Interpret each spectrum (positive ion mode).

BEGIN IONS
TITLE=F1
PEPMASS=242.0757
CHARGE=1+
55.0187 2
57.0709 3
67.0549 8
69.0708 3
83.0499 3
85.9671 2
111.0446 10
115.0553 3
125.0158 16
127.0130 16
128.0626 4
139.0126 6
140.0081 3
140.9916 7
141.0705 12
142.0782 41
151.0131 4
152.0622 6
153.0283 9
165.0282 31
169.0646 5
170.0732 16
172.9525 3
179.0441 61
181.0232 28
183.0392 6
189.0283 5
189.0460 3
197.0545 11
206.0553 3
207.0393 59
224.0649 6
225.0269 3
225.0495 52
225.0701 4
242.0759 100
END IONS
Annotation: Tentative composition C12H15ClNO2+. What was isolated is the M+2 isotope of that ion. tR 117 s.

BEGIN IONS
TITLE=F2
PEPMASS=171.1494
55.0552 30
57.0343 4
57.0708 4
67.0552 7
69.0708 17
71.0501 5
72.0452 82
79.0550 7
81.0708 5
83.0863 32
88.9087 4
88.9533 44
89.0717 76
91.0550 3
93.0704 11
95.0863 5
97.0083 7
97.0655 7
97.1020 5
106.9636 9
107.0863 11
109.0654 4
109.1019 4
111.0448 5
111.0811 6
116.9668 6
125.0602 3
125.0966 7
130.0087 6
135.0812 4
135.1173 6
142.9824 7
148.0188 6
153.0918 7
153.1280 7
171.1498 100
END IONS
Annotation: Likely formula C9H18N2O ([M+H]+, ion C9H19N2O+). tR 118 s.
Assigned peaks: 171.1498 C9H19N2O+ (precursor); 125.0966 C8H13O+; 111.0811 C7H11O+; 109.1019 C8H13+; 107.0863 C8H11+; 97.1020 C7H13+; 97.0655 C6H9O+; 95.0863 C7H11+; 93.0704 C7H9+; 91.0550 C7H7+; 89.0717 C3H9N2O+; 83.0863 C6H11+; 81.0708 C6H9+; 79.0550 C6H7+; 72.0452 C3H6NO+; 71.0501 C4H7O+; 69.0708 C5H9+; 67.0552 C5H7+; 57.0708 C4H9+; 57.0343 C3H5O+; 55.0552 C4H7+
Candidates for C9H18N2O [M+H]+, with the chance of each: 3-Cyclohexyl-1,1-dimethylurea, CN(C)C(=O)NC1CCCCC1, p=39%; something else, p=61%

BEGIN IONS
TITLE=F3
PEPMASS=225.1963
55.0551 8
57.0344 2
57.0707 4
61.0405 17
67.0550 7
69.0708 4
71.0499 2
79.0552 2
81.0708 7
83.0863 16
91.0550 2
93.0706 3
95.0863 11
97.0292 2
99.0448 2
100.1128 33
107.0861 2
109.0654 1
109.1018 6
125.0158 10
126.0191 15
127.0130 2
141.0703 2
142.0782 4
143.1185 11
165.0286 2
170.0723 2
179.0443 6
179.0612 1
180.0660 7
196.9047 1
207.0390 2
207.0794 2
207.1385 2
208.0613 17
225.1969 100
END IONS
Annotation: Tentatively Dicyclohexylurea, O=C(NC1CCCCC1)NC1CCCCC1 (C13H24N2O, [M+H]+). Class: Organic carbonic acids and derivatives. tR 118 s.
Assigned peaks: 225.1969 C13H25N2O+ (precursor); 143.1185 C7H15N2O+; 109.1018 C8H13+; 109.0654 C7H9O+; 107.0861 C8H11+; 100.1128 C6H14N+; 95.0863 C7H11+; 93.0706 C7H9+; 91.0550 C7H7+; 83.0863 C6H11+; 81.0708 C6H9+; 79.0552 C6H7+; 71.0499 C4H7O+; 69.0708 C5H9+; 67.0550 C5H7+; 57.0707 C4H9+; 57.0344 C3H5O+; 55.0551 C4H7+
Candidates for C13H24N2O [M+H]+, with the chance of each: Dicyclohexylurea, O=C(NC1CCCCC1)NC1CCCCC1, p=52%; something else, p=48%

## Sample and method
MS platform: Q Exactive Plus
Method: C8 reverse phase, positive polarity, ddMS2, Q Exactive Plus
Run type: pooled QC
Title: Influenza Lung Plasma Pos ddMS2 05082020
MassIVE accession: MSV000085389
